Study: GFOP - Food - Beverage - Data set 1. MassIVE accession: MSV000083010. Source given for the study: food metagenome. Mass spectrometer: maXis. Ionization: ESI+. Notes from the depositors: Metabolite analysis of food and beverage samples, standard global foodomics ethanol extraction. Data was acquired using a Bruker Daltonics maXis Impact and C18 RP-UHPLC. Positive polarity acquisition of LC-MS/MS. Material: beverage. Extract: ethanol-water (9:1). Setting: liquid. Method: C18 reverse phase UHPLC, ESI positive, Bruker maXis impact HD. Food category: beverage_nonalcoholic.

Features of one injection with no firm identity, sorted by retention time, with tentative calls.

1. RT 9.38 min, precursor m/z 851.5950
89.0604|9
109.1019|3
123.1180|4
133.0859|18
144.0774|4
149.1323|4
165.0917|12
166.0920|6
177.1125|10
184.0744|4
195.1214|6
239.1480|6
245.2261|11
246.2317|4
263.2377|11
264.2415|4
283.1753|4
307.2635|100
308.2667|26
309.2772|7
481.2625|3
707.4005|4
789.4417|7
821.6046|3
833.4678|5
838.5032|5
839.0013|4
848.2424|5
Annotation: Fragments with one fitting formula: 89.0604 C4H9O2+.

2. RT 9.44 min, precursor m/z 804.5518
86.0995|2
89.0613|5
95.0866|4
109.1012|2
133.0864|9
146.9808|26
165.0919|6
175.1487|3
177.1140|4
184.0736|100 = C5H15NO4P+
185.0725|4
221.1401|3
245.2258|6
263.2368|8
283.1761|3
307.2626|40
308.2651|8
309.2729|4
465.2358|3
599.5092|13 = C42H65NO+•
600.5125|4
621.4863|25
622.4887|12
745.4790|24 = C43H70O8P+ (C3H9N lost)
746.4819|11
747.4780|4
802.5901|4
804.5508|38 = C46H79NO8P+ precursor
Annotation: Likely the lipid PC 38:7 (C46H78NO8P, [M+H]+).

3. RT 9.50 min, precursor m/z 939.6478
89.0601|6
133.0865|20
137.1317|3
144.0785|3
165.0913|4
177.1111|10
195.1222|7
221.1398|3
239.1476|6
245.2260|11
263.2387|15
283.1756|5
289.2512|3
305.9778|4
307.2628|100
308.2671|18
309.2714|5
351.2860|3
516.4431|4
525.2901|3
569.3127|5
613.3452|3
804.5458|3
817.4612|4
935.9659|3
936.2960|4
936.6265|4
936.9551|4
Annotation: Fragments with one fitting formula: 89.0601 C4H9O2+.

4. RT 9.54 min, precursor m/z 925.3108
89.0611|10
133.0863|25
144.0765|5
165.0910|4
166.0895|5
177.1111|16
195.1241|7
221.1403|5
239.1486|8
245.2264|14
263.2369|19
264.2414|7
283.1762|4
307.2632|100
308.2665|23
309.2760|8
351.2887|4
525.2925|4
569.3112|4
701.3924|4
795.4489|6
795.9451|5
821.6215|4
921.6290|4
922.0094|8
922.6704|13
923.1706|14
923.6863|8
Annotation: Fragments with one fitting formula: 144.0765 C5H10N3O2+.

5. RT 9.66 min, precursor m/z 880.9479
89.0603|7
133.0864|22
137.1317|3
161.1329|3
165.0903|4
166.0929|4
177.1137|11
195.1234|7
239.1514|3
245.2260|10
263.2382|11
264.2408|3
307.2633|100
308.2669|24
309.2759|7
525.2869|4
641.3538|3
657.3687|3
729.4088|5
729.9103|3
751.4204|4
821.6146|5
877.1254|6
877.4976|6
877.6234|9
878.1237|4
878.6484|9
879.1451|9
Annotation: Fragments with one fitting formula: 89.0603 C4H9O2+.

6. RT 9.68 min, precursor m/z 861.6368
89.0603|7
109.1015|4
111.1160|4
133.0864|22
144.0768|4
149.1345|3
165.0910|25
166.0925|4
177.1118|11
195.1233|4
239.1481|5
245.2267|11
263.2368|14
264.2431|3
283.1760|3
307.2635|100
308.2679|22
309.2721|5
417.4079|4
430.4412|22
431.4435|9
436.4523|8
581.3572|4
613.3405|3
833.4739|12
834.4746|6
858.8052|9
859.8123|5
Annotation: Fragments with one fitting formula: 89.0603 C4H9O2+.

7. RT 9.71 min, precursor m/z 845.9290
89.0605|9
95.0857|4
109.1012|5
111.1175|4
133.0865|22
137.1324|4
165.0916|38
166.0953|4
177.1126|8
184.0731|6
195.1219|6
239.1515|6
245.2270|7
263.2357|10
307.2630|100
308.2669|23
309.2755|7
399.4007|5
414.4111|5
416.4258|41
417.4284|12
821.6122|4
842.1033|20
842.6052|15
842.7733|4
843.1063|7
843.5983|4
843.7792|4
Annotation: Fragments with one fitting formula: 89.0605 C4H9O2+.

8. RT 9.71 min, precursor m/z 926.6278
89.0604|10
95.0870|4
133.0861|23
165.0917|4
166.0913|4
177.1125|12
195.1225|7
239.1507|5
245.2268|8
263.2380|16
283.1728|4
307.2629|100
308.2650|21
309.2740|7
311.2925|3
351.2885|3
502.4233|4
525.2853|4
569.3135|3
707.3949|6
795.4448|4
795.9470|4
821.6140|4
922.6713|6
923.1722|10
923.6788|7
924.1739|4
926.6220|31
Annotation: Fragments with one fitting formula: 89.0604 C4H9O2+.
